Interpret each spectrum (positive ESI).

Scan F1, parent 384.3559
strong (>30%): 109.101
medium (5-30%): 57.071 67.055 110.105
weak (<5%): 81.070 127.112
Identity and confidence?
Low-mass fragments fit 109.101 C8H13+, 67.055 C5H7+. Retention time: 13.2 min. Collision energy 30.

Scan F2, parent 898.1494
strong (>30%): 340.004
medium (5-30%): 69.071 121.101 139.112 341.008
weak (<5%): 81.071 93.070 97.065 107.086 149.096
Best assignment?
Low-mass fragments fit 139.112 C9H15O+, 121.101 C9H13+, 69.071 C5H9+. Retention time: 13.2 min. Collision energy 30.

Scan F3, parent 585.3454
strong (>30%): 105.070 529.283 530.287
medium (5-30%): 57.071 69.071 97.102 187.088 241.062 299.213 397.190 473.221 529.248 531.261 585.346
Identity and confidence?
Neutral losses: C4H8 to 529.283. Low-mass fragments fit 105.070 C8H9+, 97.102 C7H13+, 69.071 C5H9+. Retention time: 13.2 min. Collision energy 30.

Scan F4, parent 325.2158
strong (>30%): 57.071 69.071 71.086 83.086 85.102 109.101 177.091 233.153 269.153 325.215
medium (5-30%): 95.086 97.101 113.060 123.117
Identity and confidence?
Composition C22H29O2+; not identified further. (p = 0.96). Retention time: 13.2 min. Collision energy 30.
Peak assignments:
  57.071 = C4H9+
  69.071 = C5H9+
  71.086 = C5H11+
  83.086 = C6H11+
  85.102 = C6H13+
  95.086 = C7H11+
  97.101 = C7H13+
  109.101 = C8H13+
  113.060 = C6H9O2+
  177.091 = C11H13O2+ (C11H16 lost)
  233.153 = C15H21O2+ (C7H8 lost)
  325.215 = C22H29O2+ precursor

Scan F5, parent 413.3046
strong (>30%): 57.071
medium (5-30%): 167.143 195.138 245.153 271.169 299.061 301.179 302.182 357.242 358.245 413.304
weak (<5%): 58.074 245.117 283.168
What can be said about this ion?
Likely formula C27H40O3 ([M+H]+, ion C27H41O3+). (p = 0.74). Retention time: 13.3 min. Collision energy 30.
Peak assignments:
  57.071 = C4H9+
  167.143 = C11H19O+
  195.138 = C12H19O2+
  245.117 = C15H17O3+ (C12H24 lost)
  413.304 = C27H41O3+ precursor

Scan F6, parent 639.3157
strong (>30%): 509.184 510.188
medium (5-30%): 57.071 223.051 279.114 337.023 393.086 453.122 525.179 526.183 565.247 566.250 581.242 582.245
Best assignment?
Ranked ion formulas (unconfirmed): C38H44FN4O2S+, score 0.12. The spectrum may be mixed. Retention time: 13.3 min. Collision energy 30.

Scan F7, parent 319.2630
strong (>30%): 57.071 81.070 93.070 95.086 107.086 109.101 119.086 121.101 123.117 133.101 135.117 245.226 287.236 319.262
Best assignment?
Tentatively the lipid FA 20:3;O methyl ester (C21H36O3, [M+H-H2O]+). (p = 0.72). Retention time: 13.3 min. Collision energy 30.
Peak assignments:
  57.071 = C4H9+
  81.070 = C6H9+
  93.070 = C7H9+
  95.086 = C7H11+
  107.086 = C8H11+
  109.101 = C8H13+
  119.086 = C9H11+
  121.101 = C9H13+ (C12H22O2 lost)
  133.101 = C10H13+ (C11H22O2 lost)
  135.117 = C10H15+ (C11H20O2 lost)
  245.226 = C18H29+ (C3H6O2 lost)
  319.262 = C21H35O2+ precursor

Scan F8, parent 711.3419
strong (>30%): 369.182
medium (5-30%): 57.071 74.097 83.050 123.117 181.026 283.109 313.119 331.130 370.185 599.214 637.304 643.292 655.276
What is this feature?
Low-mass fragments fit 83.050 C5H7O+, 74.097 C4H12N+. Retention time: 13.3 min. Collision energy 30.

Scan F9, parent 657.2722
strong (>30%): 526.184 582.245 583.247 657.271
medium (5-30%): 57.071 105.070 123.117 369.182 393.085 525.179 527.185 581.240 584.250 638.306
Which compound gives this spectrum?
Low-mass fragments fit 105.070 C8H9+. Retention time: 13.3 min. Collision energy 30.

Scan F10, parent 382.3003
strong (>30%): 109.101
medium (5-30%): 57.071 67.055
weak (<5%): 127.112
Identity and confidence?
Low-mass fragments fit 109.101 C8H13+, 67.055 C5H7+. Retention time: 13.3 min. Collision energy 30.

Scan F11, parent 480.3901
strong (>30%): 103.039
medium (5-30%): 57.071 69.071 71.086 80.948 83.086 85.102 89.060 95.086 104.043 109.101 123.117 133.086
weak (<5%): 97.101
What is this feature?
Ranked ion formulas (unconfirmed): C25H54NO7+, score 0.73. If right, neutral C25H50O7, [M+NH4]+. Assuming C25H54NO7+: assigned ions: 109.101 C8H13+, 103.039 C4H7O3+, 95.086 C7H11+, 85.102 C6H13+, 83.086 C6H11+, 71.086 C5H11+, 69.071 C5H9+, 57.071 C4H9+. Retention time: 13.3 min. Collision energy 30.

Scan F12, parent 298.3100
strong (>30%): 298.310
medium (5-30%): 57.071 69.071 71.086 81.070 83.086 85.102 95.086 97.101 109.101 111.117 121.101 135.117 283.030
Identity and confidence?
Best ion formula, uncertain: C19H40NO+. (p = 0.87) The spectrum may be mixed. Retention time: 13.3 min. Collision energy 30.
Peak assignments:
  57.071 = C4H9+
  69.071 = C5H9+
  71.086 = C5H11+
  81.070 = C6H9+
  83.086 = C6H11+
  85.102 = C6H13+
  95.086 = C7H11+
  97.101 = C7H13+
  109.101 = C8H13+ (C11H27NO lost)
  111.117 = C8H15+ (C11H25NO lost)
  121.101 = C9H13+ (C10H27NO lost)
  135.117 = C10H15+ (C9H25NO lost)
  298.310 = C19H40NO+ precursor

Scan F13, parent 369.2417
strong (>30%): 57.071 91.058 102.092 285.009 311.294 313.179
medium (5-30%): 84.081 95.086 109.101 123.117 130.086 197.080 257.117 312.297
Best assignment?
Neutral losses: C4H8 to 313.179. Low-mass fragments fit 130.086 C6H12NO2+, 109.101 C8H13+, 102.092 C5H12NO+, 95.086 C7H11+, 84.081 C5H10N+. Possible markers: 84.081 (lysine or pipecolate immonium). Retention time: 13.3 min. Collision energy 30.

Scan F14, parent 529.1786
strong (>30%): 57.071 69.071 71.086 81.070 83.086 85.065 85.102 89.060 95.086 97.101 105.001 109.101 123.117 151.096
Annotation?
Low-mass fragments fit 109.101 C8H13+, 97.101 C7H13+, 95.086 C7H11+, 89.060 C4H9O2+, 85.102 C6H13+, 85.065 C5H9O+, 83.086 C6H11+, 81.070 C6H9+, 71.086 C5H11+, 69.071 C5H9+. Possible markers: 89.060 (polyethylene glycol unit). Retention time: 13.3 min. Collision energy 30.

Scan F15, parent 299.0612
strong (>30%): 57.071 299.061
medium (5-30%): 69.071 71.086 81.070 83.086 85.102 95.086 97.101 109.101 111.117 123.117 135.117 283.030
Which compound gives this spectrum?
Low-mass fragments fit 97.101 C7H13+, 95.086 C7H11+, 85.102 C6H13+, 83.086 C6H11+, 81.070 C6H9+, 71.086 C5H11+, 69.071 C5H9+. Retention time: 13.3 min. Collision energy 30.

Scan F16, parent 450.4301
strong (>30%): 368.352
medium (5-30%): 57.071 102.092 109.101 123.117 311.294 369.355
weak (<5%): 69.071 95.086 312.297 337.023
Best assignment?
Composition C29H56NO2+; not identified further. Retention time: 13.3 min. Collision energy 30.

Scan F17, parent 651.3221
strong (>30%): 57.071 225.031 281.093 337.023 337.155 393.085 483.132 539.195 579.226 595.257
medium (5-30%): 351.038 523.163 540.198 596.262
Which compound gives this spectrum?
Unknown. Retention time: 13.3 min. Collision energy 30.

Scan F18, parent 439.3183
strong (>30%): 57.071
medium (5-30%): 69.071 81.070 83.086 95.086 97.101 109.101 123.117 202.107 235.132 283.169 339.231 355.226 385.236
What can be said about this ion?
Low-mass fragments fit 109.101 C8H13+, 97.101 C7H13+, 95.086 C7H11+, 83.086 C6H11+, 81.070 C6H9+, 69.071 C5H9+. Retention time: 13.3 min. Collision energy 30.

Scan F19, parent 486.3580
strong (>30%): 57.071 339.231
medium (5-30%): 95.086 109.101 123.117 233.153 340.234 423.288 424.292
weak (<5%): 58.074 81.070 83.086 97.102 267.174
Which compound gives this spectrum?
Best ion formula, uncertain: C30H48NO4+. (p = 0.64). Retention time: 13.4 min. Collision energy 30.
Peak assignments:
  57.071 = C4H9+
  81.070 = C6H9+
  83.086 = C6H11+
  95.086 = C7H11+
  97.102 = C7H13+
  109.101 = C8H13+
  233.153 = C15H21O2+
  267.174 = C19H23O+

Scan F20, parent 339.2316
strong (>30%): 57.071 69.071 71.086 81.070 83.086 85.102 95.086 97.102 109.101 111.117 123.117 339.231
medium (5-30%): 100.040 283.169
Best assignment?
Best ion formula, uncertain: C23H31O2+. The call may need more than this one scan. (p = 0.75) The spectrum may be mixed. Retention time: 13.4 min. Collision energy 30.
Peak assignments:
  57.071 = C4H9+
  69.071 = C5H9+
  71.086 = C5H11+
  81.070 = C6H9+
  83.086 = C6H11+
  85.102 = C6H13+
  95.086 = C7H11+
  97.102 = C7H13+
  109.101 = C8H13+
  111.117 = C8H15+
  283.169 = C19H23O2+ (C4H8 lost)
  339.231 = C23H31O2+ precursor

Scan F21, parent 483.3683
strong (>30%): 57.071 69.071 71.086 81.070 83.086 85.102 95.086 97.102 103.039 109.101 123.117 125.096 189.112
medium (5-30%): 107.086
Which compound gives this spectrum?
Low-mass fragments fit 125.096 C8H13O+, 109.101 C8H13+, 107.086 C8H11+, 103.039 C4H7O3+, 97.102 C7H13+, 95.086 C7H11+, 85.102 C6H13+, 83.086 C6H11+, 81.070 C6H9+, 71.086 C5H11+, 69.071 C5H9+. Retention time: 13.4 min. Collision energy 30.

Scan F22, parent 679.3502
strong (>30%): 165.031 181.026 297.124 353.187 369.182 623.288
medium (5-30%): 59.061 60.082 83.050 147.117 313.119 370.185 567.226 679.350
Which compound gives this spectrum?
Neutral losses: C4H8 to 623.288. Low-mass fragments fit 147.117 C11H15+, 83.050 C5H7O+. Retention time: 13.4 min. Collision energy 30.

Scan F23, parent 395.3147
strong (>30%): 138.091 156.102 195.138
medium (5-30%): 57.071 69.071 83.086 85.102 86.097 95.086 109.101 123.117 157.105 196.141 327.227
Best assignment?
Low-mass fragments fit 156.102 C8H14NO2+, 109.101 C8H13+, 95.086 C7H11+, 86.097 C5H12N+, 85.102 C6H13+, 83.086 C6H11+, 69.071 C5H9+. The spectrum may be mixed. Retention time: 13.4 min. Collision energy 30.

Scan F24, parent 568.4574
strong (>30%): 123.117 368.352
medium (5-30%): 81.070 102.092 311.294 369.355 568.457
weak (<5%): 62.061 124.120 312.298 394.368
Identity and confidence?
Likely formula C33H61NO6 ([M+H]+, ion C33H62NO6+). (p = 0.84). Retention time: 13.4 min. Collision energy 30.
Peak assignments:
  62.061 = C2H8NO+
  81.070 = C6H9+
  102.092 = C5H12NO+
  368.352 = C23H46NO2+
  394.368 = C25H48NO2+ (C8H14O4 lost)
  568.457 = C33H62NO6+ precursor
Candidates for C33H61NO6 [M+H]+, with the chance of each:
  CCCCCCCCCCCCCCCCCC(=O)OCCN1C(C)(C)CC(OC(=O)CCC(=O)O)CC1(C)C (in silico), p=0.21
  something else, p=0.79

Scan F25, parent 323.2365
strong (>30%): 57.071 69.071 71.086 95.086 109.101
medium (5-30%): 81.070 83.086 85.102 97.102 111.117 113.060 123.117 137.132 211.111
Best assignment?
Low-mass fragments fit 137.132 C10H17+, 113.060 C6H9O2+, 111.117 C8H15+, 109.101 C8H13+, 97.102 C7H13+, 95.086 C7H11+, 85.102 C6H13+, 83.086 C6H11+, 81.070 C6H9+, 71.086 C5H11+, 69.071 C5H9+. The spectrum may be mixed. Retention time: 13.4 min. Collision energy 30.

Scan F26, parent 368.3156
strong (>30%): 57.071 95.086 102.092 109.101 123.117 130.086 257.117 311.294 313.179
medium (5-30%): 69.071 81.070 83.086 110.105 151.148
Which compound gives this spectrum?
Composition C22H42NO3+; not identified further. (p = 0.97) The spectrum may be mixed. Retention time: 13.4 min. Collision energy 30.
Peak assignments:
  57.071 = C4H9+
  69.071 = C5H9+
  81.070 = C6H9+
  83.086 = C6H11+
  95.086 = C7H11+
  102.092 = C5H12NO+
  109.101 = C8H13+
  130.086 = C6H12NO2+
  151.148 = C11H19+

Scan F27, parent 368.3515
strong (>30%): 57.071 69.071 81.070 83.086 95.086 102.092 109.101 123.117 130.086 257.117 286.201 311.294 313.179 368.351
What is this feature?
Low-mass fragments fit 130.086 C6H12NO2+, 109.101 C8H13+, 102.092 C5H12NO+, 95.086 C7H11+, 83.086 C6H11+, 81.070 C6H9+, 69.071 C5H9+. The spectrum may be mixed. Retention time: 13.4 min. Collision energy 30.

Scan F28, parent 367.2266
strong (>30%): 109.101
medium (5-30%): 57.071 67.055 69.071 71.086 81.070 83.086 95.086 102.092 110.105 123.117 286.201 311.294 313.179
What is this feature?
Best ion formula, uncertain: C24H31O3+. (p = 0.83) The spectrum may be mixed. Retention time: 13.4 min. Collision energy 30.
Peak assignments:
  57.071 = C4H9+
  67.055 = C5H7+
  69.071 = C5H9+
  71.086 = C5H11+
  81.070 = C6H9+
  83.086 = C6H11+
  95.086 = C7H11+
  109.101 = C8H13+

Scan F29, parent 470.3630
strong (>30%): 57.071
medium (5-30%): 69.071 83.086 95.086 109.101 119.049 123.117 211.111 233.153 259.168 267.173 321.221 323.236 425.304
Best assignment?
Best ion formula, uncertain: C30H48NO3+. (p = 0.77). Retention time: 13.4 min. Collision energy 30.
Peak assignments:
  57.071 = C4H9+
  69.071 = C5H9+
  83.086 = C6H11+
  95.086 = C7H11+
  109.101 = C8H13+
  119.049 = C8H7O+
  211.111 = C15H15O+

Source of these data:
Sample origin: Cricetulus griseus
Acquired on: Thermo Q Exactive Orbitrap
Study design: Lipidomics of Golgi membrane from Chinese hamster ovary cells to detect short acyl chain phosphatidylcholines. The finding suggests how short phosphatidic acid and diacylglycerol could be generated for COPI vesicle fission. Only one run is present, so there is no comparison.
Sample: extract: acidified chloroform/methanol (1:2); material: Golgi membrane from CHO cells; chromatography: Reversed phase; ACQUITY BEH C8 column (2.1 × 100 mm, 1.7 µm); Golgi membrane sample
Study: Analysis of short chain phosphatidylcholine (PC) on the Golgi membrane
